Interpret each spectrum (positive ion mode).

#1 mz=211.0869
Top, >70% at m/z 168.068 [C11H8N2+•].
High, 30-70% at m/z 196.064 [C12H8N2O+•] / 211.085 [C13H11N2O+ (precursor)].
Mid, 10-30% at m/z 152.049 [C11H6N+ (C2H5NO lost)] / 153.048 / 167.064 / 181.075 [C12H9N2+ (CH2O lost)] / 183.090 [C12H11N2+ (CO lost)] / 197.071 [C12H9N2O+ (CH2 lost)] / 198.900.
Low, <10% at m/z 71.947 / 102.024 / 107.062 / 116.049 [C8H6N+ (C5H5NO lost)] / 140.047 / 142.057 / 144.065 / 150.918 / 156.970 / 166.077 / 169.068 / 170.081 / 170.915 / 182.085 / 192.074.
ID: Tentatively Pyocyanin, C[n+]1c2ccccc2nc2c([O-])cccc21 (C13H10N2O, [M+H]+). Class: Diazanaphthalenes. Estimated probability 0.50. RT 2.1 min.
Ranked candidates for C13H10N2O [M+H]+: 0.50 Pyocyanin, C[n+]1c2ccccc2nc2c([O-])cccc21 | 0.50 other

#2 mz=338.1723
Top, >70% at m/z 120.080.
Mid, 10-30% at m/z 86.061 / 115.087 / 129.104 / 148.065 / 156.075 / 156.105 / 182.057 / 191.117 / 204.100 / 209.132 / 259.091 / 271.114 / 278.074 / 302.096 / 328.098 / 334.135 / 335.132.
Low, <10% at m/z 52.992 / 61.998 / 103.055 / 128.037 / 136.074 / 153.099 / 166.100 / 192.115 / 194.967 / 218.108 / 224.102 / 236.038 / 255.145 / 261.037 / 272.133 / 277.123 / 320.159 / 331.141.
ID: Low-mass fragments fit 120.080 C8H10N+, 115.087 C5H11N2O+, 103.055 C8H7+, 86.061 C4H8NO+. Often a marker: 120.080 (phenylalanine immonium); isomers are possible. No confident formula. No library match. RT 2.7 min.

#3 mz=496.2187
Top, >70% at m/z 136.077 [C8H10NO+] / 191.083.
High, 30-70% at m/z 159.093 / 316.126 [C11H18N5O6+].
Mid, 10-30% at m/z 84.084 / 85.042 / 102.059 / 118.087 / 126.052 / 130.067 / 131.067 / 132.079 / 137.078 / 147.075 [C5H11N2O3+] / 159.122 / 170.064 / 171.091 [C11H11N2+] / 172.109 / 184.031 / 191.125 / 192.086 / 202.083 / 207.144 [C7H19N4O3+] / 216.143 / 225.062 [C8H9N4O4+] / 263.135 [C9H19N4O5+] / 282.155 [C12H20N5O3+] / 296.942 / 319.219 / 331.115 / 333.157 / 344.929 / 350.148 [C20H20N3O3+] / 364.063 / 373.149 [C18H21N4O5+] / 388.169.
ID: Best ion formula, uncertain: C25H30N5O6+. Estimated probability 0.60. RT 3.1 min.
Ranked candidates for C25H29N5O6 [M+H]+: 0.14 NC(=O)CCC(NC(=O)C(Cc1c[nH]c2ccccc12)NC(=O)C(N)Cc1ccc(O)cc1)C(=O)O | 0.10 NC(=O)CCC(NC(=O)C(Cc1ccc(O)cc1)NC(=O)C(N)Cc1c[nH]c2ccccc12)C(=O)O | 0.76 other

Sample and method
Sample origin: Pseudomonas aeruginosa
Instrument: maXis
Treatment: no bicarbonate (control)
Strain: PACF08
Dataset: Bicarbonate and Pseudomonas 3D
